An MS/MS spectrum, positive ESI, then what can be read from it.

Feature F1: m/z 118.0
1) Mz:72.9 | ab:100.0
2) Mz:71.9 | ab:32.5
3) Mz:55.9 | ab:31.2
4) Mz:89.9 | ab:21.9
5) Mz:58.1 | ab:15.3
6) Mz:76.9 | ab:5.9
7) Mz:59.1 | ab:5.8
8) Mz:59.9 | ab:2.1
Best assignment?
Reads as inorganic or metal-containing ion. A better scan would help confirm this. tR 1168 s.

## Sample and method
Mass spectrometer: ABI Sciex 5600 TripleTOF
Sample: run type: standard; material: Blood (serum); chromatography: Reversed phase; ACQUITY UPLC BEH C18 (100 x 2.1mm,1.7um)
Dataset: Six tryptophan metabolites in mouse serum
